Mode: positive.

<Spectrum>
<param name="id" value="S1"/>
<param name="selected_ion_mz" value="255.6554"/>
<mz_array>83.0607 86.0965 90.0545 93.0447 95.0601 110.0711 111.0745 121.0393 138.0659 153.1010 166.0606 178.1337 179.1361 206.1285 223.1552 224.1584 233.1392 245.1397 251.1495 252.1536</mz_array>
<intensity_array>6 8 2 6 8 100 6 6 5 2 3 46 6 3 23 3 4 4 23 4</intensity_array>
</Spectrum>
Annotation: No confident match or formula. tR 3.2 min.

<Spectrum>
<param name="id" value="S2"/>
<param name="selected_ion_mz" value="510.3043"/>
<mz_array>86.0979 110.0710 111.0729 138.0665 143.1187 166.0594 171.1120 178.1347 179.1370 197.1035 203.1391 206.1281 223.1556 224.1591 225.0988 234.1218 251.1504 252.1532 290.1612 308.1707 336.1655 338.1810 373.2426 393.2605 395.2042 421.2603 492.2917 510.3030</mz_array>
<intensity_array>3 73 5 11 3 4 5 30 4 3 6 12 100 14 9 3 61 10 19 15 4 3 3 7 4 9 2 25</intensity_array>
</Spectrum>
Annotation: [M+H]+ of C23H39N7O6; a weak lead is CC(C)CC(NC(=O)CNC(=O)C(CC(C)C)NC(=O)C(N)Cc1cnc[nH]1)C(=O)NC(C)C(=O)O or something close to it. Likely class: Polypeptides. tR 3.2 min.
Peak formulas, by exact mass: 510.3030 C23H40N7O6+ precursor; 395.2042 C17H27N6O5+; 393.2605 C19H33N6O3+; 336.1655 C15H22N5O4+; 308.1707 C14H22N5O3+; 290.1612 C14H20N5O2+; 251.1504 C12H19N4O2+; 225.0988 C9H13N4O3+; 223.1556 C11H19N4O+; 206.1281 C11H16N3O+; 203.1391 C9H19N2O3+; 178.1347 C10H16N3+; 171.1120 C8H15N2O2+; 138.0665 C6H8N3O+; 110.0710 C5H8N3+
Chance of each structure for C23H39N7O6 [M+H]+: CC(C)CC(NC(=O)CNC(=O)C(CC(C)C)NC(=O)C(N)Cc1cnc[nH]1)C(=O)NC(C)C(=O)O 32%; CCC(C)C(NC(=O)C(N)Cc1cnc[nH]1)C(=O)NCC(=O)NC(CC(C)C)C(=O)NC(C)C(=O)O (in silico) 3%; other 65%

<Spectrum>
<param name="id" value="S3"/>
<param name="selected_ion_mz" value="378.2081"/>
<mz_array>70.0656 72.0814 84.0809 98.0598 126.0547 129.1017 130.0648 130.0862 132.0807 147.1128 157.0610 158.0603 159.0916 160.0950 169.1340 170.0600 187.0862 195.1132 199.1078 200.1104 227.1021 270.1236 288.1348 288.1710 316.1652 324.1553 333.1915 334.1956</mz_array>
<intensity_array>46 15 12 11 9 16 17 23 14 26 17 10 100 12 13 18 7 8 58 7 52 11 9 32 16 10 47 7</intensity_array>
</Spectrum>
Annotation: By mass alone: 169.1340 C9H17N2O+, 159.0916 C10H11N2+, 157.0610 C6H9N2O3+, 147.1128 C6H15N2O2+, 132.0807 C9H10N+, 130.0862 C6H12NO2+, 130.0648 C9H8N+, 126.0547 C6H8NO2+, 98.0598 C5H8NO+, 84.0809 C5H10N+, 70.0656 C4H8N+. tR 3.3 min.

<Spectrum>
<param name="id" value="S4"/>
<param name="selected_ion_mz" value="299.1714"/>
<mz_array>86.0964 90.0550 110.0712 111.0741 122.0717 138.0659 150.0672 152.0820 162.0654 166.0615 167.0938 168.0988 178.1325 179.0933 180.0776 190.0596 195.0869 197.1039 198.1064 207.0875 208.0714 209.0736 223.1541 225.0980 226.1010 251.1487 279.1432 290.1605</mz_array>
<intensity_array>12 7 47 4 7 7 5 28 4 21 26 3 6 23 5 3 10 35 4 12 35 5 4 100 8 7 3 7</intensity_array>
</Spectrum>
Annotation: Best ion formula, uncertain: C13H23N4O4+. tR 3.3 min.
Peak formulas, by exact mass: 225.0980 C9H13N4O3+; 197.1039 C8H13N4O2+; 195.0869 C8H11N4O2+; 179.0933 C8H11N4O+; 167.0938 C9H13NO2+•; 166.0615 C7H8N3O2+; 152.0820 C7H10N3O+; 138.0659 C6H8N3O+; 122.0717 C6H8N3+; 110.0712 C5H8N3+; 90.0550 C3H8NO2+; 86.0964 C5H12N+

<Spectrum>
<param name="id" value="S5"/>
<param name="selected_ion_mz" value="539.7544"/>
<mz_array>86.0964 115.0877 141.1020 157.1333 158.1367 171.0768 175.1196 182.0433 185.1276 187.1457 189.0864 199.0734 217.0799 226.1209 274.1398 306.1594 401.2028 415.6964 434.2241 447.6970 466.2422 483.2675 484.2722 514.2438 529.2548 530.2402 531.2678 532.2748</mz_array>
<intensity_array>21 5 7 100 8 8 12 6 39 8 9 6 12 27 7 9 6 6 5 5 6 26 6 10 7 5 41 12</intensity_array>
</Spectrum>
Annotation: By mass alone: 171.0768 C7H11N2O3+, 157.1333 C8H17N2O+, 141.1020 C7H13N2O+, 86.0964 C5H12N+. tR 3.3 min.

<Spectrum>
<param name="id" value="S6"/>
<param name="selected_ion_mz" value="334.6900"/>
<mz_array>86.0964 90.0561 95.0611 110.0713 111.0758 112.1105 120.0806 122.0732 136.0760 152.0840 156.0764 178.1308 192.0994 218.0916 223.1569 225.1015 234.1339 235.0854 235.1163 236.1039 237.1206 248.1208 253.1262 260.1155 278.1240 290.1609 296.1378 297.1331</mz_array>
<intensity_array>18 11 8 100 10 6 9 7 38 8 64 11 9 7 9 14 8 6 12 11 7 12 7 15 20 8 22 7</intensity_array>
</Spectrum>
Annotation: By mass alone: 120.0806 C8H10N+, 110.0713 C5H8N3+, 86.0964 C5H12N+. tR 3.3 min.

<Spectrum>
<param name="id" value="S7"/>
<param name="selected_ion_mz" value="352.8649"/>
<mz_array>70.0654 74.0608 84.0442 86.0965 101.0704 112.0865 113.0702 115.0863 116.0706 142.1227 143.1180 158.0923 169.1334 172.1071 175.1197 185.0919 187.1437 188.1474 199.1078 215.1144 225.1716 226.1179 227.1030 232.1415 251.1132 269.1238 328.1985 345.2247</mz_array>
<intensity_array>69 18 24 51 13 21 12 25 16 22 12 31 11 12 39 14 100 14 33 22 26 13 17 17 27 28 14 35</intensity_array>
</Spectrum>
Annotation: By mass alone: 143.1180 C7H15N2O+, 142.1227 C8H16NO+, 116.0706 C5H10NO2+, 115.0863 C5H11N2O+, 112.0865 C5H10N3+, 101.0704 C4H9N2O+, 86.0965 C5H12N+, 84.0442 C4H6NO+, 70.0654 C4H8N+. tR 3.3 min.

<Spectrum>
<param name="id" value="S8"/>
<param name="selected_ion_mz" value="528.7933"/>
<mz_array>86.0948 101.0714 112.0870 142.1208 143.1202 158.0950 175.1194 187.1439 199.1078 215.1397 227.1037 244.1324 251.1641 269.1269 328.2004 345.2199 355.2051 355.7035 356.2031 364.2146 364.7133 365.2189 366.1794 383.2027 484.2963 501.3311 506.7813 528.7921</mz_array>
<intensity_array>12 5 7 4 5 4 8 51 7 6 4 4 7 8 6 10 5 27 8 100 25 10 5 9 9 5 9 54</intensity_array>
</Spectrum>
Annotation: By mass alone: 112.0870 C5H10N3+, 101.0714 C4H9N2O+. tR 3.4 min.

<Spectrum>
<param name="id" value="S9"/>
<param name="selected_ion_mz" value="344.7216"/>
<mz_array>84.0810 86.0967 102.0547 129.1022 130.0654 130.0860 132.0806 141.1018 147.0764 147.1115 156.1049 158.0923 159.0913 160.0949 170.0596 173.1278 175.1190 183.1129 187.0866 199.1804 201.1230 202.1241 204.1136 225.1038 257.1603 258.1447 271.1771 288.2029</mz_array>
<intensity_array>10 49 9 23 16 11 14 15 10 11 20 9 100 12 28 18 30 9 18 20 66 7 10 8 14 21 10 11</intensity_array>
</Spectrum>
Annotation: By mass alone: 141.1018 C7H13N2O+, 132.0806 C9H10N+, 130.0860 C6H12NO2+, 130.0654 C9H8N+, 129.1022 C6H13N2O+, 102.0547 C4H8NO2+, 86.0967 C5H12N+, 84.0810 C5H10N+. tR 3.4 min.

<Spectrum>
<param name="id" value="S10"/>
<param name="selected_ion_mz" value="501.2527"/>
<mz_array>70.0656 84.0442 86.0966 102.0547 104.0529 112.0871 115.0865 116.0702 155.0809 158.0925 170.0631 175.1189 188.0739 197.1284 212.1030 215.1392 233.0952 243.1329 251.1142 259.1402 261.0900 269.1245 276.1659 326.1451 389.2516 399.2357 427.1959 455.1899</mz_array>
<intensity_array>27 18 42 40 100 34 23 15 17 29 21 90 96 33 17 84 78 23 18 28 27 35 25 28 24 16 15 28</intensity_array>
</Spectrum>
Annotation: By mass alone: 158.0925 C6H12N3O2+, 116.0702 C5H10NO2+, 115.0865 C5H11N2O+, 112.0871 C5H10N3+, 102.0547 C4H8NO2+, 86.0966 C5H12N+, 84.0442 C4H6NO+, 70.0656 C4H8N+. Ranked ion formulas (unconfirmed): C26H37N4O4S+, score 0.18. tR 3.4 min.

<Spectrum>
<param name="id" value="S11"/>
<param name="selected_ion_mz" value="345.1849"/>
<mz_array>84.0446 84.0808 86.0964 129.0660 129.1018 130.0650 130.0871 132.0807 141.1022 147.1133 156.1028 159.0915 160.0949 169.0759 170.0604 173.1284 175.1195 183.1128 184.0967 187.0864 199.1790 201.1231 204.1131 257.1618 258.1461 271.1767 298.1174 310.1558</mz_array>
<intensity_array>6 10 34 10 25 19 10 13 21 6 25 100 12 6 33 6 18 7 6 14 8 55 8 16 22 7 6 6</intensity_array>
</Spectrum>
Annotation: By mass alone: 173.1284 C8H17N2O2+, 159.0915 C10H11N2+, 147.1133 C6H15N2O2+, 141.1022 C7H13N2O+, 132.0807 C9H10N+, 130.0650 C9H8N+, 129.1018 C6H13N2O+, 129.0660 C5H9N2O2+, 86.0964 C5H12N+, 84.0808 C5H10N+, 84.0446 C4H6NO+. tR 3.4 min.

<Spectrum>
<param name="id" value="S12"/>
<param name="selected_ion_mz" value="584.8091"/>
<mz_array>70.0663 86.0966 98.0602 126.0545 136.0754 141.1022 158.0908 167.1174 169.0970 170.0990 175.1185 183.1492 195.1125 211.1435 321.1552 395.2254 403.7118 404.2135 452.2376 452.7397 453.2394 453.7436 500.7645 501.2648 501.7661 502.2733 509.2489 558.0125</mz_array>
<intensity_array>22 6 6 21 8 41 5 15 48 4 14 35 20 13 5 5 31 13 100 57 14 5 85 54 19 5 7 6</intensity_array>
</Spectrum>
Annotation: By mass alone: 169.0970 C8H13N2O2+, 141.1022 C7H13N2O+, 136.0754 C8H10NO+, 126.0545 C6H8NO2+, 98.0602 C5H8NO+, 86.0966 C5H12N+. tR 3.4 min.

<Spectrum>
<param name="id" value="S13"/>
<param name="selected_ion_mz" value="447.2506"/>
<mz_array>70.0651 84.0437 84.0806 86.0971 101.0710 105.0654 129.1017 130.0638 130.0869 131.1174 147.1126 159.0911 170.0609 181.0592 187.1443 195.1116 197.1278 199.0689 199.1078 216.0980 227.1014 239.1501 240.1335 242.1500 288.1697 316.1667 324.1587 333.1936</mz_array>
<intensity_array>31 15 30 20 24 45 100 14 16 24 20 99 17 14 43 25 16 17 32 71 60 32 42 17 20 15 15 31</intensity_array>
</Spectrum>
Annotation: By mass alone: 159.0911 C10H11N2+, 147.1126 C6H15N2O2+, 131.1174 C6H15N2O+, 105.0654 C3H9N2O2+, 101.0710 C4H9N2O+, 84.0806 C5H10N+, 70.0651 C4H8N+. tR 3.5 min.

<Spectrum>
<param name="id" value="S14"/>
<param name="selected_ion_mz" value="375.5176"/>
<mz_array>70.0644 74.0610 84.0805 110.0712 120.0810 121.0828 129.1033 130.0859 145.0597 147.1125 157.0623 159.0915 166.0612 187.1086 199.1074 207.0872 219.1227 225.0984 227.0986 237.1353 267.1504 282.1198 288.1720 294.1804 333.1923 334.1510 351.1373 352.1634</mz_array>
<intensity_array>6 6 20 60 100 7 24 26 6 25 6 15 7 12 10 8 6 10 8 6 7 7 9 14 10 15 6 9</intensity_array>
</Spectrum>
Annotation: By mass alone: 159.0915 C10H11N2+, 147.1125 C6H15N2O2+, 130.0859 C6H12NO2+, 120.0810 C8H10N+, 110.0712 C5H8N3+, 84.0805 C5H10N+. tR 3.5 min.

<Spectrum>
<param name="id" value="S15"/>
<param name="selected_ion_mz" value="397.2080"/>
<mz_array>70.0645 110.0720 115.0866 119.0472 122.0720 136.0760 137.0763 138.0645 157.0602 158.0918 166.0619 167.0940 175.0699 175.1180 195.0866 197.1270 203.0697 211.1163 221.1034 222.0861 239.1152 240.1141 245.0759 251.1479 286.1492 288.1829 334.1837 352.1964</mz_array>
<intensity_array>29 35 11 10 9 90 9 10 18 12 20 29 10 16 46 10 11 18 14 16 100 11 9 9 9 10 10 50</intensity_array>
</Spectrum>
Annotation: Best ion formula, uncertain: C18H29N4O6+. The call may need more than this one scan. tR 3.5 min.
Peak formulas, by exact mass: 245.0759 C9H13N2O6+; 240.1141 C16H16O2+•; 239.1152 C12H17NO4+•; 221.1034 C10H13N4O2+; 203.0697 C12H11O3+; 175.1180 C6H15N4O2+; 167.0940 C9H13NO2+•; 166.0619 C7H8N3O2+; 158.0918 C6H12N3O2+; 157.0602 C6H9N2O3+; 136.0760 C8H10NO+; 122.0720 C6H8N3+; 119.0472 C6H5N3+•; 115.0866 C5H11N2O+; 110.0720 C5H8N3+; 70.0645 C4H8N+
Chance of each structure for C18H28N4O6 [M+H]+: CCC(C)C(NC(=O)C1CCCN1C(=O)CNC(=O)C1CCC(=O)N1)C(=O)O (in silico) 7%; CC(C)CC(NC(=O)C1CCCN1C(=O)CNC(=O)C1CCC(=O)N1)C(=O)O (in silico) 3%; other 90%

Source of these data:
Source: Homo sapiens
MS platform: maXis
Sample: method: C18 reverse phase, positive ESI, Bruker maXis Impact HD; material: blood plasma; clinical group: HIV infection; extract: ethanol-water (9:1)
Project: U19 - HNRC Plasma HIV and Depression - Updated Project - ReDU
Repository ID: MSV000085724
